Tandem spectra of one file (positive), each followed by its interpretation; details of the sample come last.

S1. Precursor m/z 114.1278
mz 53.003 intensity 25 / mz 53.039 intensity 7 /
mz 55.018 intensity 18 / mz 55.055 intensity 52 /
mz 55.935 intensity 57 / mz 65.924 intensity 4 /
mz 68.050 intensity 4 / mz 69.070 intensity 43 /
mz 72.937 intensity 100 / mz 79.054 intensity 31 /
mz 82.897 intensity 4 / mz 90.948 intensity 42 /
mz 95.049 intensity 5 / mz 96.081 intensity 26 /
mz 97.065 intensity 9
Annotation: Ion formula C7H16N+; adduct and structure open. tR 335 s.

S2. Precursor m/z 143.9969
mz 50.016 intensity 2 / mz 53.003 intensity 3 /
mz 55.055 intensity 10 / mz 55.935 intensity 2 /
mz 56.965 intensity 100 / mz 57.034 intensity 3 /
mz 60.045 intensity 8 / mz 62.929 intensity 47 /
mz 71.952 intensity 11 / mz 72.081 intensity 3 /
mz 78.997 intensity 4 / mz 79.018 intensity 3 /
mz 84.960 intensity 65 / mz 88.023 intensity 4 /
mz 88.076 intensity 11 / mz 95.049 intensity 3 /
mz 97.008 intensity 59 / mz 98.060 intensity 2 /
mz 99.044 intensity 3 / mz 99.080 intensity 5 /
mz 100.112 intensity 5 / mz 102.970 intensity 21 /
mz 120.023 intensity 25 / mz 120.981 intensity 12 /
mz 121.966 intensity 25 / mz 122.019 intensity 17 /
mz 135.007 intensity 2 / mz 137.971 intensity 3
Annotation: No confident formula. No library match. tR 338 s.

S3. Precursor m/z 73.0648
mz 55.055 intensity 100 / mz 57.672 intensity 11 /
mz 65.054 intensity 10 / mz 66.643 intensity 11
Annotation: Ion formula C4H9O+; adduct and structure open. tR 338 s.
Possible structures for C4H8O [M+H]+ (probability): 2-methylpropanal, CC(C)C=O: 0.14; Butanone, CCC(C)=O: 0.08; Butanal, CCCC=O: 0.04; other: 0.74
Assigned peaks: m/z 55.055 C4H7+ (loss of H2O)

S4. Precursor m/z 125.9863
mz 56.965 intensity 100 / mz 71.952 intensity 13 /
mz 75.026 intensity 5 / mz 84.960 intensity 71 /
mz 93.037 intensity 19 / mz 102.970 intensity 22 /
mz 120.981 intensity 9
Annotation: Likely inorganic or metal-containing ion. tR 338 s.

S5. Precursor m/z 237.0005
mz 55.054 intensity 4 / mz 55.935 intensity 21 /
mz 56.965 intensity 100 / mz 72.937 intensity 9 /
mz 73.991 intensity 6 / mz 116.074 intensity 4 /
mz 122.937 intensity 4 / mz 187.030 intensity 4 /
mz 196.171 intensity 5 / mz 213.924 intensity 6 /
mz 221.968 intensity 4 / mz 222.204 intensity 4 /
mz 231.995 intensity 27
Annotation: Likely inorganic or metal-containing ion. tR 338 s.

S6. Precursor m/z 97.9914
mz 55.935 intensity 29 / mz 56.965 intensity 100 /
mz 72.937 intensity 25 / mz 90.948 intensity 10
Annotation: Likely inorganic or metal-containing ion. tR 339 s.

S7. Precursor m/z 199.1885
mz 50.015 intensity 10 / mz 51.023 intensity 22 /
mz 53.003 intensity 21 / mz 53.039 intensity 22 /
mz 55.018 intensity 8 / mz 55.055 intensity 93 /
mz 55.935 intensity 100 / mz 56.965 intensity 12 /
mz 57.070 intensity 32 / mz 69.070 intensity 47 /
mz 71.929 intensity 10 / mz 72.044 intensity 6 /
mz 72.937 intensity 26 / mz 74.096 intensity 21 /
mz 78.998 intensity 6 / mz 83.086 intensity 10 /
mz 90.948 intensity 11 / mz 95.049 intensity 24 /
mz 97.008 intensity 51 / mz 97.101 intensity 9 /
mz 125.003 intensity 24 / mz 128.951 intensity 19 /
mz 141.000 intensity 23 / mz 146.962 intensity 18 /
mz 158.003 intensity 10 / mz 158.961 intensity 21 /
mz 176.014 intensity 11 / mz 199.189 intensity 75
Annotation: Fragments with one fitting formula: 74.096 C4H12N+. No confident formula. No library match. tR 339 s.

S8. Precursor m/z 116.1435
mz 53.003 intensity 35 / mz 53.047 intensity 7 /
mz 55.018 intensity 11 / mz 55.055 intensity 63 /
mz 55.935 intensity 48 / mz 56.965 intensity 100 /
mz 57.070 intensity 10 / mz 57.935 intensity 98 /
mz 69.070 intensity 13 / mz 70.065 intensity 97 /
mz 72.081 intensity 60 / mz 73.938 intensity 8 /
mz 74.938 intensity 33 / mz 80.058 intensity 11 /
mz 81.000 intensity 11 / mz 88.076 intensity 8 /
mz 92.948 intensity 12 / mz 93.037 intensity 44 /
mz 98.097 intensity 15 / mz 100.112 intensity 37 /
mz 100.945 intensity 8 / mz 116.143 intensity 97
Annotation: Fragments with one fitting formula: 100.112 C6H14N+, 72.081 C4H10N+, 57.070 C4H9+. No confident formula. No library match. tR 339 s.

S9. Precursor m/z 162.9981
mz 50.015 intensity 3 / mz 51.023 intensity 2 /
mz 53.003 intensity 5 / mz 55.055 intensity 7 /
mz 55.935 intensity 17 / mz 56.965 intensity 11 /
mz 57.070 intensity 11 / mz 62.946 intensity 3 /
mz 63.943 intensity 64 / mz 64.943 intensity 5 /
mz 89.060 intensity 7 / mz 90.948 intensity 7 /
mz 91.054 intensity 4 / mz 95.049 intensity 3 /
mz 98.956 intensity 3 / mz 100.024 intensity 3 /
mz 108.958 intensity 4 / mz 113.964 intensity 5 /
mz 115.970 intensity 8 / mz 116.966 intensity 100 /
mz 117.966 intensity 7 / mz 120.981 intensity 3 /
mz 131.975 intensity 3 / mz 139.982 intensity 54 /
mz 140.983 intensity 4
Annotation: Likely inorganic or metal-containing ion. tR 339 s.

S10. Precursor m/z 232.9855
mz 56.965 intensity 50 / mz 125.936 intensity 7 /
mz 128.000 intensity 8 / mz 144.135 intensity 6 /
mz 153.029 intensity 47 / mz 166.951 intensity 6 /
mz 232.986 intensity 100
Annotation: Mass differences fit SO3 to 153.029. Fragments with one fitting formula: 153.029 C6H5N2O3+. No confident formula. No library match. tR 340 s.

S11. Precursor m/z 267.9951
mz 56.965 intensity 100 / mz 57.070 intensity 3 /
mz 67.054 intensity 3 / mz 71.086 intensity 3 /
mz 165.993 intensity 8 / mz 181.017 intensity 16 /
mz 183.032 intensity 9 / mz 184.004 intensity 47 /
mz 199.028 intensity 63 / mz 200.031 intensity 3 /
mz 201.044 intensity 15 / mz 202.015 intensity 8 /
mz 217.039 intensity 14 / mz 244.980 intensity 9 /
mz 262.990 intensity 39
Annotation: Reads as calcium adduct ion (CaC9H10NO4S+). tR 340 s.

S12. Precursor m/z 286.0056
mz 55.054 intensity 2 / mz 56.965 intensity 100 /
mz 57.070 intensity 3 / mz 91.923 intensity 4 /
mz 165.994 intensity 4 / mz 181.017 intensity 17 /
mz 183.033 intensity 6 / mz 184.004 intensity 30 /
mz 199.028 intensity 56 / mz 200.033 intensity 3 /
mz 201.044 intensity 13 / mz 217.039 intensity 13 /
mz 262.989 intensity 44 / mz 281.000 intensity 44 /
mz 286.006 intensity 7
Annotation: Reads as calcium adduct ion (CaC9H12NO5S+). tR 341 s.

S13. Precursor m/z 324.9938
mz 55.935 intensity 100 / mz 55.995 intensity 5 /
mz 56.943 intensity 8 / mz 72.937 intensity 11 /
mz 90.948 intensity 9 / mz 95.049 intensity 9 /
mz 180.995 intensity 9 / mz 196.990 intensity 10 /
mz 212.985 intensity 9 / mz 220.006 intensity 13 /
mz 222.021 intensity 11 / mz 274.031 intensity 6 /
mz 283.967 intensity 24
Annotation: Likely inorganic or metal-containing ion. tR 341 s.

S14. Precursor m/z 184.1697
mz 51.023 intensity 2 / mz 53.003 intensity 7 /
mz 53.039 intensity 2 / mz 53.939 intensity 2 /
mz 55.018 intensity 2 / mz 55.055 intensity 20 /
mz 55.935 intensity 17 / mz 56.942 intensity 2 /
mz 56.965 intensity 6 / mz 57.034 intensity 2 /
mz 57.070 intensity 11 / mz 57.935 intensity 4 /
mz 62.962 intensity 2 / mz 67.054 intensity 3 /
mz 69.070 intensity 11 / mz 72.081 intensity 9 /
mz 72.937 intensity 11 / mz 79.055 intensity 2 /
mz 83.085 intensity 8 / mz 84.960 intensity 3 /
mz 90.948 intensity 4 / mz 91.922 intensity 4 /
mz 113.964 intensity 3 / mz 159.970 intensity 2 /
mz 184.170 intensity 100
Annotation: Ion C11H22NO+, likely [M+H]+ of C11H21NO; structure open. tR 342 s.
Possible structures (probability): azacyclododecan-2-one, O=C1CCCCCCCCCCN1 as [M+H]+: 0.12; 11-aminoundecanoicacid, NCCCCCCCCCCC(=O)O as [M+H-H2O]+: 0.04; other: 0.84
Assigned peaks: m/z 51.023 C4H3+ (loss of C7H19NO); m/z 53.003 C3HO+ (loss of C8H21N); m/z 53.039 C4H5+ (loss of C7H17NO); m/z 55.018 C3H3O+ (loss of C8H19N); m/z 55.055 C4H7+ (loss of C7H15NO); m/z 57.034 C3H5O+ (loss of C8H17N); m/z 57.070 C4H9+ (loss of C7H13NO); m/z 67.054 C5H7+ (loss of C6H15NO); m/z 69.070 C5H9+ (loss of C6H13NO); m/z 72.081 C4H10N+ (loss of C7H12O); m/z 79.055 C6H7+ (loss of C5H15NO); m/z 83.085 C6H11+ (loss of C5H11NO); m/z 184.170 C11H22NO+ precursor

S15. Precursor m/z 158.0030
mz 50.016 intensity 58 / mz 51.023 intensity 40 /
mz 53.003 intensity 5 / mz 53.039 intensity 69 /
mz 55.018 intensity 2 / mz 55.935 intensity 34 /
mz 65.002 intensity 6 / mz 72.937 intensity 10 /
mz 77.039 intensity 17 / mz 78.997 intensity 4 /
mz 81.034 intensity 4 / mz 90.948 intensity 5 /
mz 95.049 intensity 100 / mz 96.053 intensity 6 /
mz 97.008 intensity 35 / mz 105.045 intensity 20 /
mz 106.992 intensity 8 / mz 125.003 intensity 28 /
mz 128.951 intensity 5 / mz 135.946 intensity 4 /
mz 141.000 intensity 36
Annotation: No confident formula. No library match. tR 343 s.

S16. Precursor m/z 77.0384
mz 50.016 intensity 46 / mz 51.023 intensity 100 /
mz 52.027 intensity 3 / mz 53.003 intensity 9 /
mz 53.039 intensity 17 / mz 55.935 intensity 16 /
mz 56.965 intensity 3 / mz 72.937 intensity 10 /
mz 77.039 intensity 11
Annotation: Ion formula probably C6H5+. tR 344 s.
Possible structures for C6H6O [M+H-H2O]+ (probability): Phenol, Oc1ccccc1: 0.40; other: 0.60
Assigned peaks: m/z 50.016 C4H2+•; m/z 51.023 C4H3+ (loss of C2H2); m/z 77.039 C6H5+ precursor

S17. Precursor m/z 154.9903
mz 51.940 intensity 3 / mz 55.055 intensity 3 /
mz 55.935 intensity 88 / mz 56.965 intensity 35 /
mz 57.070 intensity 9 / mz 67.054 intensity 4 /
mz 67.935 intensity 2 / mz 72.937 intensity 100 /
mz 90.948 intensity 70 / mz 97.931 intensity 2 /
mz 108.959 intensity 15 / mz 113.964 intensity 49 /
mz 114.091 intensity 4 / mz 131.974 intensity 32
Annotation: Likely inorganic or metal-containing ion. tR 346 s.

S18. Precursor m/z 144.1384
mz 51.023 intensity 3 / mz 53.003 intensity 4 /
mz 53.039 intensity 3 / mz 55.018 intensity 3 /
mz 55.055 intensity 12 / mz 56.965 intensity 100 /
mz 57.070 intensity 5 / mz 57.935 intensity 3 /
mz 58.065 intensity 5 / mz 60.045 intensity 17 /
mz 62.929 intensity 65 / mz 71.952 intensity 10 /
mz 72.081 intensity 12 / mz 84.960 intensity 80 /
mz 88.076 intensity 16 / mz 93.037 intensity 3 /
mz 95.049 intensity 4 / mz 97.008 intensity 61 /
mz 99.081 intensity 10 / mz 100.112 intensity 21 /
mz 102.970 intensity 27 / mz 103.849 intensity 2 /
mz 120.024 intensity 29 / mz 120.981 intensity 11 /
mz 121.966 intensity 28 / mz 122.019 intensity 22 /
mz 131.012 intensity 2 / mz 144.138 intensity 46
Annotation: Ion C8H18NO+, likely [M+H]+ of C8H17NO; structure open. Some main peaks are unassigned, so the spectrum may be mixed. tR 346 s.

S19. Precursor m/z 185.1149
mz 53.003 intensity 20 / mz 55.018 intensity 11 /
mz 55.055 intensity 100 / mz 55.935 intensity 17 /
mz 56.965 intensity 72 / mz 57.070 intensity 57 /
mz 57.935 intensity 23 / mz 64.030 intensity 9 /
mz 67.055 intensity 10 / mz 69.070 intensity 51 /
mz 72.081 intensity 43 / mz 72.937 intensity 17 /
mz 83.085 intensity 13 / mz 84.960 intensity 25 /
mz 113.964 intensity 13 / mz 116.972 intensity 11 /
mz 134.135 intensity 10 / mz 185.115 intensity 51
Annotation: Fragments with one fitting formula: 57.070 C4H9+. No confident formula. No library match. tR 346 s.

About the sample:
Organism or sample type: Homo sapiens
Acquired on: Q Exactive
Material: plasma
Clinical group: first episode psychosis
Title: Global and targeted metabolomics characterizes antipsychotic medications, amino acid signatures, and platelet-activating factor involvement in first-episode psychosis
